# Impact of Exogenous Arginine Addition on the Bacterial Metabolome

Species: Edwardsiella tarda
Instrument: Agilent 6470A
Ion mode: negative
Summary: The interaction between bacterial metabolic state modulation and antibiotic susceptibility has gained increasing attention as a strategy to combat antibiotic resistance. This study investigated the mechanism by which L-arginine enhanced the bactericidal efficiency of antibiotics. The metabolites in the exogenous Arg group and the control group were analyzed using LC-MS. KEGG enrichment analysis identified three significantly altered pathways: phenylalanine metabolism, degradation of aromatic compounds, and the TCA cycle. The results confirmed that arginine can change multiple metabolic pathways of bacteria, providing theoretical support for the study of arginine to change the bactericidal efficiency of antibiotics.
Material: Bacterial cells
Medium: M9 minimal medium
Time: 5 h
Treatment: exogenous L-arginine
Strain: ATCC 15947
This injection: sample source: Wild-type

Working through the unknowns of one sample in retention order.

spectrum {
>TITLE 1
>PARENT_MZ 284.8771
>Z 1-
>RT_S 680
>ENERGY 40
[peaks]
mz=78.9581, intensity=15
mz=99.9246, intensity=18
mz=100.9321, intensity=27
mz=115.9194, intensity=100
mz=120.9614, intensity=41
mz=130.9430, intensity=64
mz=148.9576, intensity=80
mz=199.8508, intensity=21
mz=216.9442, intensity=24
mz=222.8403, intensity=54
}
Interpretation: Likely inorganic or metal-containing ion. (p = 0.80) The spectrum may be mixed.

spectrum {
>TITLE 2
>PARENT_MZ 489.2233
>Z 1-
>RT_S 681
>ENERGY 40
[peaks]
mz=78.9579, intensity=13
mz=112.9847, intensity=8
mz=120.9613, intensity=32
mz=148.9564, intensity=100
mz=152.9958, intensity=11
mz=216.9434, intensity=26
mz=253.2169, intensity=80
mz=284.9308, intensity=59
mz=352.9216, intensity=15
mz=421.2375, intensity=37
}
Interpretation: Ion formula probably C21H39NaO9P-. Another ion of the same compound would help confirm this. Some main peaks are unassigned, so the spectrum may be mixed. The spectrum may be mixed.

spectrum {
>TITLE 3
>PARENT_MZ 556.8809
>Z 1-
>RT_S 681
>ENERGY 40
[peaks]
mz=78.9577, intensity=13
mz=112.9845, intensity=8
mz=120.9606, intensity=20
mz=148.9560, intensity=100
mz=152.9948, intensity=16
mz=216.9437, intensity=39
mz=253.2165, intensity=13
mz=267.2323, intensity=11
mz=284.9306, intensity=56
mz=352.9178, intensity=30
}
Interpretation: Likely inorganic or metal-containing ion. (p = 0.80)

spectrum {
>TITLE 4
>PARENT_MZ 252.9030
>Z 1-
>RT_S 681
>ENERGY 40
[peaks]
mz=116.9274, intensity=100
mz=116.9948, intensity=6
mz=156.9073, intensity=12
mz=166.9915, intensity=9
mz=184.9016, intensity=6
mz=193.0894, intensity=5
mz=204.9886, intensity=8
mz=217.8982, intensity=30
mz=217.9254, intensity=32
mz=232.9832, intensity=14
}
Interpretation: Likely inorganic or metal-containing ion. (p = 0.65) The spectrum may be mixed.

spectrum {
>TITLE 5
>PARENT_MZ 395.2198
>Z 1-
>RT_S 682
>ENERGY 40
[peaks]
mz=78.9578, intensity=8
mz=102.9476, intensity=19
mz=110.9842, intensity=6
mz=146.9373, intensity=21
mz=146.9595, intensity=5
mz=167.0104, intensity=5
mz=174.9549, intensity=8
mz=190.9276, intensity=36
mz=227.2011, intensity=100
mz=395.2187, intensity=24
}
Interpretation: C18H36O7P-; most likely C18H37O7P as [M-H]-. No structure assigned. (p = 0.88).
Structure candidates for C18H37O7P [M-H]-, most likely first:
(2-methoxy-3-phosphonooxypropyl) tetradecanoate, CCCCCCCCCCCCCC(=O)OCC(COP(=O)(O)O)OC, p=12%
CCCCCCCCCCCCCC(=O)OCC(O)COP(=O)(O)OC (in silico), p=11%
CCCCCCCCCCCCCC(=O)OC(CO)COP(=O)(O)OC (in silico), p=3%
not listed, p=74%
Fragment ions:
78.9578 = O3P-
110.9842 = CH4O4P-
167.0104 = C4H8O5P-
227.2011 = C14H27O2- loss of C4H9O5P
395.2187 = precursor

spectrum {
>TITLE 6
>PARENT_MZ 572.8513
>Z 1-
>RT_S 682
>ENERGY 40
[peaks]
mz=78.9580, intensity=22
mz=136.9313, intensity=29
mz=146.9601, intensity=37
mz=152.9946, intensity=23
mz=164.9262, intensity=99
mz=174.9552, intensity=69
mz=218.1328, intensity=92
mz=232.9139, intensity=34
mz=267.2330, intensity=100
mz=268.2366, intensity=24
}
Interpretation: Likely inorganic or metal-containing ion. (p = 0.80)

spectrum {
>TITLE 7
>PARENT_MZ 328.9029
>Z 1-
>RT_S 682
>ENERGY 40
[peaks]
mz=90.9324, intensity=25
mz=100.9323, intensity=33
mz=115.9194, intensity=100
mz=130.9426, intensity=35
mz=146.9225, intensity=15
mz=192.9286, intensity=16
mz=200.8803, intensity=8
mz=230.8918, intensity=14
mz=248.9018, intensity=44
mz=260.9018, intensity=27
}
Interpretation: Likely inorganic or metal-containing ion. (p = 0.80) The spectrum may be mixed.

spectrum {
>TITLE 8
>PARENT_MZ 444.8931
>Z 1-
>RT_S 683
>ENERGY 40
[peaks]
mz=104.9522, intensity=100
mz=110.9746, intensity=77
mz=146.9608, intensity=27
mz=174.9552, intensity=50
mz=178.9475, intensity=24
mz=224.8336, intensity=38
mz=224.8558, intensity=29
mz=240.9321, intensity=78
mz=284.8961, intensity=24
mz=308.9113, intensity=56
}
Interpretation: Likely inorganic or metal-containing ion. (p = 0.65)

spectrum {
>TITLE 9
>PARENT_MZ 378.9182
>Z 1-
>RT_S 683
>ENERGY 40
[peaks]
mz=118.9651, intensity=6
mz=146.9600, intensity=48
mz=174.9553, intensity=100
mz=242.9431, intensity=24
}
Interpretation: Likely inorganic or metal-containing ion. (p = 0.80)

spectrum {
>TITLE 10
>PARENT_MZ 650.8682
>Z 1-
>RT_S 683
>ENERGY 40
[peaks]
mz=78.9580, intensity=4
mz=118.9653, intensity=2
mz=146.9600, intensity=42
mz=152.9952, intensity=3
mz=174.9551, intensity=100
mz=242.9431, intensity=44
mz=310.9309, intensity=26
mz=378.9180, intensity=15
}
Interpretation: Likely inorganic or metal-containing ion. (p = 0.80)

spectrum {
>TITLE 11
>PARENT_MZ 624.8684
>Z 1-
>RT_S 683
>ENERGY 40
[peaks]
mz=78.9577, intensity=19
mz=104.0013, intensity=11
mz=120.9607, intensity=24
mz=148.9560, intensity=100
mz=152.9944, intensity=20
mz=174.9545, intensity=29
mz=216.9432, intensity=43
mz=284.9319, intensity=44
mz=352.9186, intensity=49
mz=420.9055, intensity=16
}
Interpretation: Likely inorganic or metal-containing ion. (p = 0.80)

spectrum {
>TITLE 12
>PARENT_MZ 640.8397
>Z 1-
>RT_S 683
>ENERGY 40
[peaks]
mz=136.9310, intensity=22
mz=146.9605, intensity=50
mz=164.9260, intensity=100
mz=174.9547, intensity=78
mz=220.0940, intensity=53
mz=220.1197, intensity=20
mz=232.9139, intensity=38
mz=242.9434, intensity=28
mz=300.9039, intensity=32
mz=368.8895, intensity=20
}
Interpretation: Likely inorganic or metal-containing ion. (p = 0.80)

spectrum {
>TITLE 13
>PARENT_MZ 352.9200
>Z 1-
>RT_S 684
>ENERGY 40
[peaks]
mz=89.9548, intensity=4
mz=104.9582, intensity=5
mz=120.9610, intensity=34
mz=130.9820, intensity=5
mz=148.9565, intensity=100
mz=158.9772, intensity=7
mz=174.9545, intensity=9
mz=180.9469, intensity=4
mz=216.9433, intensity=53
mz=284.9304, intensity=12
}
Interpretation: Likely inorganic or metal-containing ion. (p = 0.80)

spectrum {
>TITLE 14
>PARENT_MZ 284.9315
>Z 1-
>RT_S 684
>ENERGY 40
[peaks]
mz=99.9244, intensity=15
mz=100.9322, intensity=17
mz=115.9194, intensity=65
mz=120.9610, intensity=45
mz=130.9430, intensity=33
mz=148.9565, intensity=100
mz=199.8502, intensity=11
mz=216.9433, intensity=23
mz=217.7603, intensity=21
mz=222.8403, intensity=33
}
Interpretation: Likely inorganic or metal-containing ion. (p = 0.80) The spectrum may be mixed.

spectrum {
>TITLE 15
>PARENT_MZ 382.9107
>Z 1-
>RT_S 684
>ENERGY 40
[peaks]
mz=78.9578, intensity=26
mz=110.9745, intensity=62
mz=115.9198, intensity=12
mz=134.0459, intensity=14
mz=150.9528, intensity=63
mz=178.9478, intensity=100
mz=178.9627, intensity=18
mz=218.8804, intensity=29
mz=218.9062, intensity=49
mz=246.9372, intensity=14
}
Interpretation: Likely inorganic or metal-containing ion. (p = 0.65) The spectrum may be mixed.

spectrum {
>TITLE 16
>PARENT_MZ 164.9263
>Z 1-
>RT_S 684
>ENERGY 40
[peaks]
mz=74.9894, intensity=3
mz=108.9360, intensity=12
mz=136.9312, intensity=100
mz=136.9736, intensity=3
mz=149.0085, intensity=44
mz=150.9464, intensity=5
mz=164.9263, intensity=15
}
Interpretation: Likely inorganic or metal-containing ion. (p = 0.80)

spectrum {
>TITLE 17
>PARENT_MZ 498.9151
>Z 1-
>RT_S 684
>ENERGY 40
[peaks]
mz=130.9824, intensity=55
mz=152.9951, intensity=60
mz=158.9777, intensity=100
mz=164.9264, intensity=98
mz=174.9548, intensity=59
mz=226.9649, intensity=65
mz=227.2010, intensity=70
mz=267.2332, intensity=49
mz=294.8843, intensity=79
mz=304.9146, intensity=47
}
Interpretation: Likely inorganic or metal-containing ion. (p = 0.80) The spectrum may be mixed.

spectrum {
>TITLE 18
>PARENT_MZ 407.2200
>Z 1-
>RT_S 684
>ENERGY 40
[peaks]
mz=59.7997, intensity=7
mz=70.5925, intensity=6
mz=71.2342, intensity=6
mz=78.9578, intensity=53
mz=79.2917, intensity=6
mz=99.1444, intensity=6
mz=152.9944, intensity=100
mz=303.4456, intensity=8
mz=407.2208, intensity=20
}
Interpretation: Likely the lipid LPA 16:1 (C19H37O7P, [M-H]-). (p = 0.85).
Fragment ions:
78.9578 = O3P-
152.9944 = C3H6O5P-
407.2208 = precursor

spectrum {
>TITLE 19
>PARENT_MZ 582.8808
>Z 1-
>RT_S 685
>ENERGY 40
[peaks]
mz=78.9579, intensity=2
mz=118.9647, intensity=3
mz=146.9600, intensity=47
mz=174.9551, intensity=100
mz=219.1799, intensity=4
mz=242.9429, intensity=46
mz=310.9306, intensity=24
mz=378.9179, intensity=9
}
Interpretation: Likely inorganic or metal-containing ion. (p = 0.80)

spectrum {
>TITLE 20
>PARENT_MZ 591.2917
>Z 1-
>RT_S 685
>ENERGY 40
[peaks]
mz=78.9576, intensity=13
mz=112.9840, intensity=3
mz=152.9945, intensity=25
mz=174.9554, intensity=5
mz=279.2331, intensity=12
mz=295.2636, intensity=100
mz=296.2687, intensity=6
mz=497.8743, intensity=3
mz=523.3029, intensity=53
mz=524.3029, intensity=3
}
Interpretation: Tentatively the lipid LPG 19:1 (C25H49O9P, [M-H+HCOONa]-). Another ion of the same compound would help confirm this. (p = 0.52).
Fragment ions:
78.9576 = O3P-
279.2331 = C18H31O2-
295.2636 = C19H35O2-

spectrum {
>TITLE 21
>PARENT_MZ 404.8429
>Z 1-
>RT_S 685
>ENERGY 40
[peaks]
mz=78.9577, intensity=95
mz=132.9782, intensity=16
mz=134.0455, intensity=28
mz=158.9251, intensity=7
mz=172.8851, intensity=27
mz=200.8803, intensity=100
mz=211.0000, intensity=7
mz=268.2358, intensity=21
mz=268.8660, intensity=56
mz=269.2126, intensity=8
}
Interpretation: Likely inorganic or metal-containing ion. (p = 0.80) The spectrum may be mixed.

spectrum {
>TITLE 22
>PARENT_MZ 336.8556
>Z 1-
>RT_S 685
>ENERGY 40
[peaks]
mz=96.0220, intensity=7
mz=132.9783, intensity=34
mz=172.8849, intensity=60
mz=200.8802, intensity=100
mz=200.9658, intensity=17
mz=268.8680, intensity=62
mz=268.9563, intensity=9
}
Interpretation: Likely inorganic or metal-containing ion. (p = 0.80) The spectrum may be mixed.

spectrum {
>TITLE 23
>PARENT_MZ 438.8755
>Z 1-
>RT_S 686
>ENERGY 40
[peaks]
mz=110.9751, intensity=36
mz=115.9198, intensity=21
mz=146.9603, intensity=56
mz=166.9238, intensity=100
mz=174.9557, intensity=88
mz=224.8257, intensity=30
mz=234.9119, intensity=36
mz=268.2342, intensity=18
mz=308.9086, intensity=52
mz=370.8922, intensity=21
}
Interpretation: Likely inorganic or metal-containing ion. (p = 0.80)

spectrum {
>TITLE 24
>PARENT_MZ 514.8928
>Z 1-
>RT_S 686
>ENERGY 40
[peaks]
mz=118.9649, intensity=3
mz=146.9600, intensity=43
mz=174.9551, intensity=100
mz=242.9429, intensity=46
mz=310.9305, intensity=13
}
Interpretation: Likely inorganic or metal-containing ion. This scan alone may not settle the call. (p = 0.78)

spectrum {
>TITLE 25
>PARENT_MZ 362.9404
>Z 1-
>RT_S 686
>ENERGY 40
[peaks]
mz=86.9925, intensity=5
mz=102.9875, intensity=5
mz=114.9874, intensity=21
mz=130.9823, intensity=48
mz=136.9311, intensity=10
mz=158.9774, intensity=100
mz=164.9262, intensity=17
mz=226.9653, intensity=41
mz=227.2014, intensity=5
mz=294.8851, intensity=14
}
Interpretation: Likely inorganic or metal-containing ion. (p = 0.80)

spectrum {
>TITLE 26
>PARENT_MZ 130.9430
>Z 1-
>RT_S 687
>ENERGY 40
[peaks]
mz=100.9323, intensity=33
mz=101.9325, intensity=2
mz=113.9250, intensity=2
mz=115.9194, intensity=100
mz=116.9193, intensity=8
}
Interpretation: Likely inorganic or metal-containing ion. (p = 0.80)

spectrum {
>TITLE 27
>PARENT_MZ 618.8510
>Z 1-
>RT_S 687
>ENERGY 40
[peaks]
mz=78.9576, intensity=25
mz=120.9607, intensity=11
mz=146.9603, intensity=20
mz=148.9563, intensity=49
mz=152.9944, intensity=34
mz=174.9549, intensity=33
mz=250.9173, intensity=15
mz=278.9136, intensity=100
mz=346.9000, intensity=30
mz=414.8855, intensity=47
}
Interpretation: Likely inorganic or metal-containing ion. (p = 0.80)

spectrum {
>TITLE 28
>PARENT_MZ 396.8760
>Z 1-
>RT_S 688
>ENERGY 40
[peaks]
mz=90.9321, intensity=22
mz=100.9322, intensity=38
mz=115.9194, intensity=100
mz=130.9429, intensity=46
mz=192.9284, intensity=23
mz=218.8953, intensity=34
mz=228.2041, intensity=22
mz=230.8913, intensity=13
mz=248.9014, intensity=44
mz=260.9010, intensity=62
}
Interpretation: Likely inorganic or metal-containing ion. (p = 0.80)

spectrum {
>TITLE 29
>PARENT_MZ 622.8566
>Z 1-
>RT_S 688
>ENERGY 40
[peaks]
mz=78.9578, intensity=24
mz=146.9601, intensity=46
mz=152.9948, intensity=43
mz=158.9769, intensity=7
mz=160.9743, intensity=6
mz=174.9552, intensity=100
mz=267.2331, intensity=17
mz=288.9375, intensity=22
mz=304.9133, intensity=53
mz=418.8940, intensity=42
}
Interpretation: Likely inorganic or metal-containing ion. (p = 0.80)

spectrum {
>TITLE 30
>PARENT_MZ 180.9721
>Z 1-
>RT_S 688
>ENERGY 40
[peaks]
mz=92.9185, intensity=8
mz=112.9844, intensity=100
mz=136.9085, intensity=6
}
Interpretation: Likely inorganic or metal-containing ion. (p = 0.80)
